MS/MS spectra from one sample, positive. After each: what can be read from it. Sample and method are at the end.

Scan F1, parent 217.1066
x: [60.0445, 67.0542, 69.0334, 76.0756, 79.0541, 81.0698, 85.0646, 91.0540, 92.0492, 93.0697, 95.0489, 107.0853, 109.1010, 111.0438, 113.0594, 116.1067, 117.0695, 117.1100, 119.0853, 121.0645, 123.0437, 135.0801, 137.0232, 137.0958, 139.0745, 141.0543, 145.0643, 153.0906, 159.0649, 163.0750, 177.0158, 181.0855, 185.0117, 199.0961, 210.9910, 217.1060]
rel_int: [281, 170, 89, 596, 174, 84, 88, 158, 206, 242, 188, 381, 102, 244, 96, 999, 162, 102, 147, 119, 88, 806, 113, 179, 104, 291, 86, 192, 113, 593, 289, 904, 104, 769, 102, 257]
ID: Likely formula C10H16O5 ([M+H]+, ion C10H17O5+). Elutes at 21 s.
Annotated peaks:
67.0542 C5H7+
69.0334 C4H5O+
79.0541 C6H7+
81.0698 C6H9+
85.0646 C5H9O+
91.0540 C7H7+
93.0697 C7H9+
95.0489 C6H7O+
107.0853 C8H11+
109.1010 C8H13+
111.0438 C6H7O2+
113.0594 C6H9O2+
117.0695 C9H9+
119.0853 C9H11+
121.0645 C8H9O+
123.0437 C7H7O2+
135.0801 C9H11O+
137.0232 C7H5O3+
137.0958 C9H13O+
139.0745 C8H11O2+
141.0543 C7H9O3+
145.0643 C10H9O+
153.0906 C9H13O2+
159.0649 C7H11O4+
163.0750 C10H11O2+
181.0855 C10H13O3+
199.0961 C10H15O4+
217.1060 C10H17O5+ precursor

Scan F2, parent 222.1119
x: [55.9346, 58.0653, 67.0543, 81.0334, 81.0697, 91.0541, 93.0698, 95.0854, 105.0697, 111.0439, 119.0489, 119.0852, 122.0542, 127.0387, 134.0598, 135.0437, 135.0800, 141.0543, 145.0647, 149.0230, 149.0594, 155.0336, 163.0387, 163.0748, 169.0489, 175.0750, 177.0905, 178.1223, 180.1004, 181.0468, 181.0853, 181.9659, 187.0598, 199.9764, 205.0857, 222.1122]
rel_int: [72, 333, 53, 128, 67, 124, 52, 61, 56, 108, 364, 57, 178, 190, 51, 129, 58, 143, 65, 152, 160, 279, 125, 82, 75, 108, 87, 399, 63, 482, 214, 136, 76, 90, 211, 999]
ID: Ion formula C12H16NO3+; adduct and structure open. Elutes at 21 s.
Annotated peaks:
58.0653 C3H8N+
67.0543 C5H7+
81.0334 C5H5O+
81.0697 C6H9+
91.0541 C7H7+
93.0698 C7H9+
95.0854 C7H11+
105.0697 C8H9+
111.0439 C6H7O2+
119.0489 C8H7O+
119.0852 C9H11+
127.0387 C6H7O3+
134.0598 C8H8NO+
135.0437 C8H7O2+
135.0800 C9H11O+
141.0543 C7H9O3+
145.0647 C10H9O+
149.0230 C8H5O3+
149.0594 C9H9O2+
163.0387 C9H7O3+
163.0748 C10H11O2+
175.0750 C11H11O2+
177.0905 C11H13O2+
178.1223 C11H16NO+
181.0853 C10H13O3+
205.0857 C12H13O3+
222.1122 C12H16NO3+ precursor

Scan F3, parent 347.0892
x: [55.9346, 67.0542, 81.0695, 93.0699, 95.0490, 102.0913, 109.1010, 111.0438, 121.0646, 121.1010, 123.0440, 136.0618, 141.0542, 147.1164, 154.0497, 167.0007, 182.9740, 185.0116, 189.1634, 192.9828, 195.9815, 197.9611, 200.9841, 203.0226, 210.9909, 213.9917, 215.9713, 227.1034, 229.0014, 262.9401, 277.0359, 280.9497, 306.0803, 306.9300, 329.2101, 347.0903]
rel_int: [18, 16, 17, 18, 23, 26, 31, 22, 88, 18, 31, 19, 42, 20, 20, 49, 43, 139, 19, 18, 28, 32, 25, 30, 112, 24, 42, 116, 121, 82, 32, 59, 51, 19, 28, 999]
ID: Low-mass fragments fit 154.0497 C7H8NO3+, 147.1164 C11H15+, 141.0542 C7H9O3+, 136.0618 C5H6N5+, 123.0440 C7H7O2+, 121.0646 C8H9O+, 111.0438 C6H7O2+, 109.1010 C8H13+, 102.0913 C5H12NO+, 95.0490 C6H7O+, 93.0699 C7H9+, 81.0695 C6H9+, 67.0542 C5H7+. Formula: undetermined. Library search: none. Elutes at 22 s.

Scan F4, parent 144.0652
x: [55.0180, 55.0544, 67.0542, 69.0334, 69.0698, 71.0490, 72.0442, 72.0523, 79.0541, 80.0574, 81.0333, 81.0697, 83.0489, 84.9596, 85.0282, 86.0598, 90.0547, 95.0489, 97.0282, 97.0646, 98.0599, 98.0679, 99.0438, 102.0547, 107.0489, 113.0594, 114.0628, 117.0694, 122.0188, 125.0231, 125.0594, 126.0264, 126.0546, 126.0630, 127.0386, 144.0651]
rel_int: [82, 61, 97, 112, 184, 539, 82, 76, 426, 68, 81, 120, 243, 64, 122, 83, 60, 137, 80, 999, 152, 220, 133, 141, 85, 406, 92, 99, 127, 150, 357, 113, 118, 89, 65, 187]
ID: Ion formula C6H10NO3+; adduct and structure open. Elutes at 24 s.

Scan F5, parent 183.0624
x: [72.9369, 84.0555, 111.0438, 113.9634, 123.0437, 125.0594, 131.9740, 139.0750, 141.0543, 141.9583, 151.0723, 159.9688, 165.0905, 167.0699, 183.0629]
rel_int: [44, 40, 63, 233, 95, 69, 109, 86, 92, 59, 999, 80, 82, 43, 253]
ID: Likely formula C7H12O4 ([M+Na]+, ion C7H12NaO4+). Elutes at 24 s.

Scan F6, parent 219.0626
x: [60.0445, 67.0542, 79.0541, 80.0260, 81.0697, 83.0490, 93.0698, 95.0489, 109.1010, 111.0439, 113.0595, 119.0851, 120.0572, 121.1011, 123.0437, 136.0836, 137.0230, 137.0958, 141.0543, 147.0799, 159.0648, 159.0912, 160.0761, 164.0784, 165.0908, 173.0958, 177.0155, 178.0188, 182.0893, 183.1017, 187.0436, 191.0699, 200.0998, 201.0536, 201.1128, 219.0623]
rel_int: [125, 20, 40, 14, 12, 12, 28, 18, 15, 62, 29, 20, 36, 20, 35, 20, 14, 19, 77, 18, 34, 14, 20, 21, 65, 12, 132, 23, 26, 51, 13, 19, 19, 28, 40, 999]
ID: Likely formula C10H12O4 ([M+Na]+, ion C10H12NaO4+). Elutes at 24 s.
Annotated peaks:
67.0542 C5H7+
79.0541 C6H7+
80.0260 C5H4O+•
81.0697 C6H9+
83.0490 C5H7O+
93.0698 C7H9+
95.0489 C6H7O+
111.0439 C6H7O2+
113.0595 C6H9O2+
120.0572 C8H8O+•
123.0437 C7H7O2+
137.0230 C7H5O3+
141.0543 C7H9O3+
159.0648 C7H11O4+
177.0155 C7H6NaO4+
219.0623 C10H12NaO4+ precursor

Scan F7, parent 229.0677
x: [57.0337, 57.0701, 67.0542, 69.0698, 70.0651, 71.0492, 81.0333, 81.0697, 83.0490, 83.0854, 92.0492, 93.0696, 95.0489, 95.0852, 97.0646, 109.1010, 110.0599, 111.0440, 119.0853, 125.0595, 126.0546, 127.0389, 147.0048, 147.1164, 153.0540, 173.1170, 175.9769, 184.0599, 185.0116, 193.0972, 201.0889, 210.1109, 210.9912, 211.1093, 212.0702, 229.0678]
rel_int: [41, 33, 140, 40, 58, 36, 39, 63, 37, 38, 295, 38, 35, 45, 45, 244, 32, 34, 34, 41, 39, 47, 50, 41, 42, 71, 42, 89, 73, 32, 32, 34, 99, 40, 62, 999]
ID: Low-mass fragments fit 126.0546 C6H8NO2+, 110.0599 C6H8NO+, 97.0646 C6H9O+, 92.0492 C6H6N+, 83.0490 C5H7O+, 71.0492 C4H7O+, 70.0651 C4H8N+, 69.0698 C5H9+, 67.0542 C5H7+, 57.0701 C4H9+, 57.0337 C3H5O+. Often a marker: 70.0651 (proline immonium); isomers are possible. Formula: undetermined. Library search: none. Elutes at 26 s.

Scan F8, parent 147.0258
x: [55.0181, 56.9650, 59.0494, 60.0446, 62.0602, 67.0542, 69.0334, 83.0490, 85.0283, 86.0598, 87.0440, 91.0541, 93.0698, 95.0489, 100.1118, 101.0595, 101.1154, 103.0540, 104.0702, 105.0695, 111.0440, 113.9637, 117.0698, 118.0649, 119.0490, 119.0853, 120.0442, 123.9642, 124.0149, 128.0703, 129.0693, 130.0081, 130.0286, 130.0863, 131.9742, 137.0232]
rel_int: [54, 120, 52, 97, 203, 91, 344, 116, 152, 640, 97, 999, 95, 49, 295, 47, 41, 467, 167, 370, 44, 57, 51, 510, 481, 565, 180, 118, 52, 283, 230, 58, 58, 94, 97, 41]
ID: Formula: undetermined. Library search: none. Elutes at 26 s.

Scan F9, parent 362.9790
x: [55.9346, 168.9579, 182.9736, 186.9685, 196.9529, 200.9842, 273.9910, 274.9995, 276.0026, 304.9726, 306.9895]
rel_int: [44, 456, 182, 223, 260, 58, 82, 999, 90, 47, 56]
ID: Likely inorganic or metal-containing ion. Elutes at 27 s.

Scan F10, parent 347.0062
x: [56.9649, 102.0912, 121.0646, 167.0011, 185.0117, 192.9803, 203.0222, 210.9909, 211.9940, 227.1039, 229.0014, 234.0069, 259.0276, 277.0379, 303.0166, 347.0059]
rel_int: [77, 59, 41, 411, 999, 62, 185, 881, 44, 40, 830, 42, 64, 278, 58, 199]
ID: Low-mass fragments fit 102.0912 C5H12NO+. Formula: undetermined. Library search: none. Elutes at 28 s.

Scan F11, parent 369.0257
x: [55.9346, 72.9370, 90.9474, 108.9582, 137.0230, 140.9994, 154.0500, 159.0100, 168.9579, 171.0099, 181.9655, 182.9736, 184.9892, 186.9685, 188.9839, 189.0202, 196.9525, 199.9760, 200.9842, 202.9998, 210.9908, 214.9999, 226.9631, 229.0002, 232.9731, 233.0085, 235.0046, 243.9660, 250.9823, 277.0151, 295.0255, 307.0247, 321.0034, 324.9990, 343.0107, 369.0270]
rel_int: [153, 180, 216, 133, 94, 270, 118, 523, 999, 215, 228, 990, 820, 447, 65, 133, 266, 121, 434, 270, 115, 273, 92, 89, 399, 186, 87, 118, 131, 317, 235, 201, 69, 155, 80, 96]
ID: Probably not a sample metabolite as such: iron adduct ion, FeC15H16NO5Na+. Elutes at 29 s.

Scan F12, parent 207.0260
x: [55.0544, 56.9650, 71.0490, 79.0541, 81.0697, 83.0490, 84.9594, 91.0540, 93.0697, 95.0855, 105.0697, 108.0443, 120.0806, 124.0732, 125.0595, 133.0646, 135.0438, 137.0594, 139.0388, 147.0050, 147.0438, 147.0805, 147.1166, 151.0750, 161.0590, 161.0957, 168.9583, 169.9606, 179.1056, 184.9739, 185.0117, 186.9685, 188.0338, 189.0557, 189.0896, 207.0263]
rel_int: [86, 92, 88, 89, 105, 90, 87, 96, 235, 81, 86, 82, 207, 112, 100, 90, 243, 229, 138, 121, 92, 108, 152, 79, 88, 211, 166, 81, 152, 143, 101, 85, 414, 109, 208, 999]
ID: Precursor loses C2H4O2 to 147.0050. Low-mass fragments fit 139.0388 C7H7O3+, 83.0490 C5H7O+, 79.0541 C6H7+, 71.0490 C4H7O+, 55.0544 C4H7+. Formula: undetermined. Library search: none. Elutes at 29 s.

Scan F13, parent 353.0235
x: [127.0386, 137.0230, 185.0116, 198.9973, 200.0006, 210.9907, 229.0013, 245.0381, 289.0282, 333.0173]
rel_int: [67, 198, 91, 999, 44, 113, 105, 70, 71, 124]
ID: Precursor loses HF to 333.0173. Low-mass fragments fit 127.0386 C6H7O3+. Formula: undetermined. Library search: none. Elutes at 30 s.

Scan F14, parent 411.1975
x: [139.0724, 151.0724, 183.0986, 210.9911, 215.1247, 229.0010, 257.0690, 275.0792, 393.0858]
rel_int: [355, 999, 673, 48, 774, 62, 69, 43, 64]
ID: Formula: undetermined. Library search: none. Elutes at 33 s.

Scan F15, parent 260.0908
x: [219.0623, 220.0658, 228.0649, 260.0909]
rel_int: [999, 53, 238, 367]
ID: Tentative composition C14H14NO4+. A better scan would help confirm this. Some main peaks are unassigned, so the spectrum may be mixed. Elutes at 35 s.

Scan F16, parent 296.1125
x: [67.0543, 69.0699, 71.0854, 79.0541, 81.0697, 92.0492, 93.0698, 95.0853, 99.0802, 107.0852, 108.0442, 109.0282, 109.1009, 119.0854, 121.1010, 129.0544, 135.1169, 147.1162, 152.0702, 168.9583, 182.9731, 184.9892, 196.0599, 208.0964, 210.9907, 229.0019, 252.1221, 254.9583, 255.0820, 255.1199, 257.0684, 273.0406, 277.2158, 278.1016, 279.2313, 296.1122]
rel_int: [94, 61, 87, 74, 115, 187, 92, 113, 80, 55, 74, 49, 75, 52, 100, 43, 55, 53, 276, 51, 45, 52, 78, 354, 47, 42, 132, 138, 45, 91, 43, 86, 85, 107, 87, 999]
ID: Tentative composition C14H18NO6+. Elutes at 35 s.
Annotated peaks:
67.0543 C5H7+
69.0699 C5H9+
71.0854 C5H11+
79.0541 C6H7+
81.0697 C6H9+
92.0492 C6H6N+
93.0698 C7H9+
95.0853 C7H11+
99.0802 C6H11O+
107.0852 C8H11+
108.0442 C6H6NO+
109.0282 C6H5O2+
109.1009 C8H13+
119.0854 C9H11+
129.0544 C6H9O3+
135.1169 C10H15+
147.1162 C11H15+
152.0702 C8H10NO2+
196.0599 C9H10NO4+
208.0964 C11H14NO3+
252.1221 C13H18NO4+
278.1016 C14H16NO5+
296.1122 C14H18NO6+ precursor

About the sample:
Sample origin: Alternaria
Instrument: Q Exactive
Method: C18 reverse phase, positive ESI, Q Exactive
Extract: ethyl acetate
Material: fungal culture extract
Time: 3 weeks
Project: Chemical and Genetic Fungal Diversity
Tags: LCMS, ALTERNARIA
